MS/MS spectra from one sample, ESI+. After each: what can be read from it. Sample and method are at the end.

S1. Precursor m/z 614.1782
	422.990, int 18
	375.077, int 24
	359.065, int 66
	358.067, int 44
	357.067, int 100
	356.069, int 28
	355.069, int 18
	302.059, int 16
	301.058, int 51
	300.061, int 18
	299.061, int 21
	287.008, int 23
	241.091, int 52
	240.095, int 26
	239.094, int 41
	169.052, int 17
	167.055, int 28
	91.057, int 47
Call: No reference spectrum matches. No formula scored well. Eluted at 699 s.

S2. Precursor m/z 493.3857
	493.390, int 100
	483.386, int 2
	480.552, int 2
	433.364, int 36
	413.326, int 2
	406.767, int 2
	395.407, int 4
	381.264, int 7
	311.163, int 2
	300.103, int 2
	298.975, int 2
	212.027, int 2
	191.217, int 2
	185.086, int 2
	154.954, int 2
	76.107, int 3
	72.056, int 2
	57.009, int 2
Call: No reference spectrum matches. No formula scored well. Neutral losses: C2H4O2 to 433.364, H3PO4 to 395.407. Eluted at 703 s.

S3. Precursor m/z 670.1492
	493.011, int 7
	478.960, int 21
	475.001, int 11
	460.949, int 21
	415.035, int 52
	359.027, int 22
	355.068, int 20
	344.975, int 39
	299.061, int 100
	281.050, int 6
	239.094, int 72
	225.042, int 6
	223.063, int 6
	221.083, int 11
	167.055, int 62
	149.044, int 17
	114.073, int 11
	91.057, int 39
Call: Reads as siloxane background ion. Eluted at 714 s.

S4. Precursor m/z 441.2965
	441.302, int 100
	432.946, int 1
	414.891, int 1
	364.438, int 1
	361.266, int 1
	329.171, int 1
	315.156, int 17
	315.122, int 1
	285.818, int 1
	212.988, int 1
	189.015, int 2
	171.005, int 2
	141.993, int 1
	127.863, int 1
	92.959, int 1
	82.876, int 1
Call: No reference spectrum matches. Tentative formulas, best first: C21H46O7P+ 0.48. Eluted at 717 s.

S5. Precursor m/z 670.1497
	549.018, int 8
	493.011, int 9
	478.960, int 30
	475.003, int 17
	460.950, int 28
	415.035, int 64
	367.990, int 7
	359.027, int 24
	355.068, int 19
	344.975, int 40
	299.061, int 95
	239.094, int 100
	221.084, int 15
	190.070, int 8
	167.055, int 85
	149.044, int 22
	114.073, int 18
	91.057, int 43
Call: Reads as siloxane background ion. Eluted at 740 s.

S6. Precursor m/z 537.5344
	299.305, int 31 = C18H39N2O+
	282.278, int 100 = C18H36NO+
	281.294, int 23 = C18H37N2+
Call: Likely N-[2-(hexadecanoylamino)ethyl]hexadecanamide, CCCCCCCCCCCCCCCC(=O)NCCNC(=O)CCCCCCCCCCCCCCC or a close isomer (C34H68N2O2, [M+H]+). Class: Fatty Acyls. Eluted at 740 s.
Ranked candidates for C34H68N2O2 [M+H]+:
- N-[2-(hexadecanoylamino)ethyl]hexadecanamide, CCCCCCCCCCCCCCCC(=O)NCCNC(=O)CCCCCCCCCCCCCCC, p=0.73
- 2-hexyl-N-[2-(2-hexyldecanoylamino)ethyl]decanamide, CCCCCCCCC(CCCCCC)C(=O)NCCNC(=O)C(CCCCCC)CCCCCCCC, p=0.04
- something else, p=0.23

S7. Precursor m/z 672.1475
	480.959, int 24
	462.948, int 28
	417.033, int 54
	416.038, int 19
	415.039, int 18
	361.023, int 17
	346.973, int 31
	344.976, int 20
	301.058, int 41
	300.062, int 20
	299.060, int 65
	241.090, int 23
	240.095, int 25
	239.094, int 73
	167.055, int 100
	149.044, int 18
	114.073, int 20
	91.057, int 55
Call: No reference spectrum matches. No formula scored well. Small ions: 149.044 C5H9O5+. Eluted at 740 s.

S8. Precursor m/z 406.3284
	360.322, int 100 = C22H43NNaO+
Call: Tentative composition C23H45NNaO3+. Eluted at 746 s.

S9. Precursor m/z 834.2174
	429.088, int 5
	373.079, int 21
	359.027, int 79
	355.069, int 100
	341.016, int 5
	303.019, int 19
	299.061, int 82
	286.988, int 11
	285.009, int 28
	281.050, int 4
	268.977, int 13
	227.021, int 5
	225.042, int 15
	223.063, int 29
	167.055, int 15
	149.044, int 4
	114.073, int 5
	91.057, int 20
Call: Reads as siloxane background ion. Eluted at 751 s.

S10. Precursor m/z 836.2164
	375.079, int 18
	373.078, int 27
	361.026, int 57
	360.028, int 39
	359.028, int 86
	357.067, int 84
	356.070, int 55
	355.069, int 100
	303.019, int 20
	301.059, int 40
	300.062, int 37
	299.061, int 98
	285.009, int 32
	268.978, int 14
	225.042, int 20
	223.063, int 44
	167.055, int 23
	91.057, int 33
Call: Reads as siloxane background ion. Eluted at 751 s.

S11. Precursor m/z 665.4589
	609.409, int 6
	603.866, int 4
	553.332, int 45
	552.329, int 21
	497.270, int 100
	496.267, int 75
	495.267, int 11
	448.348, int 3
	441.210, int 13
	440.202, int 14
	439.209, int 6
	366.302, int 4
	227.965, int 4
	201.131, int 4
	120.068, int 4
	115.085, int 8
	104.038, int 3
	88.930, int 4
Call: Tentative composition C42H64O4P+. What was isolated is the M+2 isotope of that ion. Eluted at 758 s.

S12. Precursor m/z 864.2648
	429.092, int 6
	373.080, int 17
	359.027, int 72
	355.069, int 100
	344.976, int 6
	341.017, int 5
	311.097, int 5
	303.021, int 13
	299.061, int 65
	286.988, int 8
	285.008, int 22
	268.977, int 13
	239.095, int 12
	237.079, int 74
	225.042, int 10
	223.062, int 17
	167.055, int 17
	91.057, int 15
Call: Reads as siloxane background ion. Eluted at 759 s.

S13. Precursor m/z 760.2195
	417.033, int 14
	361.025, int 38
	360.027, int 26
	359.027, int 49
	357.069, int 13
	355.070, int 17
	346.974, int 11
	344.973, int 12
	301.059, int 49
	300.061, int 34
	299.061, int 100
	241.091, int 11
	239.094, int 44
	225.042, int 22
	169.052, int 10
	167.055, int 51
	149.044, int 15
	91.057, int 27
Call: Reads as siloxane background ion. Eluted at 766 s.

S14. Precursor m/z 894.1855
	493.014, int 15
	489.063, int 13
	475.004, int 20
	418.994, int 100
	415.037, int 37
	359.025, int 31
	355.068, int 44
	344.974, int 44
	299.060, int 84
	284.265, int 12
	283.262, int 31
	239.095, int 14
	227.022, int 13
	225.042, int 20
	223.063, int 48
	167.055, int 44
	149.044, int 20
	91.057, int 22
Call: Reads as siloxane background ion. Eluted at 767 s.

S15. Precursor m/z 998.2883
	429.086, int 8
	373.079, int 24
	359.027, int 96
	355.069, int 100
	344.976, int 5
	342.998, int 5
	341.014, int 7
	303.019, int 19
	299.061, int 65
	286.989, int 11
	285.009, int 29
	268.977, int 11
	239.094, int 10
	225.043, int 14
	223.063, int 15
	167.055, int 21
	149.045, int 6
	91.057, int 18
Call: Reads as siloxane background ion. Eluted at 793 s.

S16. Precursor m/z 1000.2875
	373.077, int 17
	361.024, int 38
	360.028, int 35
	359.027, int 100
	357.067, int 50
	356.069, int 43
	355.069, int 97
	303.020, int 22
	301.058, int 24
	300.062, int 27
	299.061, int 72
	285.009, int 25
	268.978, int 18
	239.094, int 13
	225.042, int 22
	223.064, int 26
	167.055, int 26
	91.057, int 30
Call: Reads as siloxane background ion. Eluted at 794 s.

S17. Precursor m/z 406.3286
	360.322, int 100 = C22H43NNaO+
	338.142, int 2
Call: Tentative composition C23H45NNaO3+. Eluted at 811 s.
Ranked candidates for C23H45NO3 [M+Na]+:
- Serinolamide A, CCCCCCCCCCCCCC=CCCC(=O)N(C)C(CO)COC, p=0.13
- 11-(dodecanoylamino)undecanoic acid, CCCCCCCCCCCC(=O)NCCCCCCCCCCC(=O)O, p=0.05
- something else, p=0.82

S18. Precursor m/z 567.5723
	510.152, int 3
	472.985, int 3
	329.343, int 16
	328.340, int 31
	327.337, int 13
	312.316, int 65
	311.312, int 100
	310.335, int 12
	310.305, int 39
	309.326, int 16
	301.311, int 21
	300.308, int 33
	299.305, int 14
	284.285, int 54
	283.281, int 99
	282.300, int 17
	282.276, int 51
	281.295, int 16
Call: Ion formula C36H73N2O2+; adduct and structure open. What was isolated is the M+2 isotope of that ion. Eluted at 823 s.

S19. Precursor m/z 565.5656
	328.340, int 14
	327.336, int 31 = C20H43N2O+
	311.313, int 42
	310.309, int 92 = C20H40NO+
	309.326, int 24 = C20H41N2+
	300.309, int 12
	299.305, int 35 = C18H39N2O+
	283.282, int 38
	282.278, int 100 = C18H36NO+
	281.295, int 25 = C18H37N2+
Call: Likely N-[2-(hexadecanoylamino)ethyl]octadecanamide, CCCCCCCCCCCCCCCCCC(=O)NCCNC(=O)CCCCCCCCCCCCCCC or a close isomer (C36H72N2O2, [M+H]+). Class: Fatty Acyls. Eluted at 826 s.
Ranked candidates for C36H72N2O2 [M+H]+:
- N-[2-(hexadecanoylamino)ethyl]octadecanamide, CCCCCCCCCCCCCCCCCC(=O)NCCNC(=O)CCCCCCCCCCCCCCC, p=0.73
- something else, p=0.27

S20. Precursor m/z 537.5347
	299.305, int 32 = C18H39N2O+
	282.278, int 100 = C18H36NO+
	281.294, int 23 = C18H37N2+
Call: Likely N-[2-(hexadecanoylamino)ethyl]hexadecanamide, CCCCCCCCCCCCCCCC(=O)NCCNC(=O)CCCCCCCCCCCCCCC or a close isomer (C34H68N2O2, [M+H]+). Class: Fatty Acyls. Eluted at 832 s.
Ranked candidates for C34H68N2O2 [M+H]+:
- N-[2-(hexadecanoylamino)ethyl]hexadecanamide, CCCCCCCCCCCCCCCC(=O)NCCNC(=O)CCCCCCCCCCCCCCC, p=0.73
- 2-hexyl-N-[2-(2-hexyldecanoylamino)ethyl]decanamide, CCCCCCCCC(CCCCCC)C(=O)NCCNC(=O)C(CCCCCC)CCCCCCCC, p=0.04
- something else, p=0.23

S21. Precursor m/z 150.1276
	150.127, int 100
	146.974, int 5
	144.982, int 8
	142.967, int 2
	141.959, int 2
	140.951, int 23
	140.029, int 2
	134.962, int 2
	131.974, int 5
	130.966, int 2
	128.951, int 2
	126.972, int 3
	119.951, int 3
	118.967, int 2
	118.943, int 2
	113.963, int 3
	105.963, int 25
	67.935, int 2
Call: Reads as inorganic or metal-containing ion. Eluted at 837 s.

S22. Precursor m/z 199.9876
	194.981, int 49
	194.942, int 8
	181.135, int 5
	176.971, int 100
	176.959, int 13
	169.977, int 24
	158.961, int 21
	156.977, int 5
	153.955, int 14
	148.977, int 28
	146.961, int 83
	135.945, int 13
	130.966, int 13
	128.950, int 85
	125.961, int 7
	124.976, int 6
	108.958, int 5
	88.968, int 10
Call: Reads as inorganic or metal-containing ion. Eluted at 844 s.

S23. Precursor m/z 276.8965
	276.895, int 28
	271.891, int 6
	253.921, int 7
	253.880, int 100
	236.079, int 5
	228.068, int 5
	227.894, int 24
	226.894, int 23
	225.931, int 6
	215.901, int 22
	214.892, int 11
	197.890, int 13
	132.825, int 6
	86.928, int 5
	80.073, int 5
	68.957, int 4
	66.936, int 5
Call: Reads as inorganic or metal-containing ion. Eluted at 845 s.

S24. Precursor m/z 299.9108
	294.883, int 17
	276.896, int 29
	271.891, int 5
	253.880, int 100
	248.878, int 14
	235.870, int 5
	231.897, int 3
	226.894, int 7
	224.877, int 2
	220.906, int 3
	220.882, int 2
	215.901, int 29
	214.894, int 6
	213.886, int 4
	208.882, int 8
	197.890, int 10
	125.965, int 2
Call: Reads as inorganic or metal-containing ion. Eluted at 846 s.

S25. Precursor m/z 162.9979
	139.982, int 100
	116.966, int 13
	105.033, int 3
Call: Reads as inorganic or metal-containing ion. This scan alone may not settle the call. Eluted at 853 s.

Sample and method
Mass spectrometer: Q Exactive
Study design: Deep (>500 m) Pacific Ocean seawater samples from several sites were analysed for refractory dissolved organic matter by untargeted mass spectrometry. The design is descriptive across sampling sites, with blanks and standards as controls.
Run type: blank
Title: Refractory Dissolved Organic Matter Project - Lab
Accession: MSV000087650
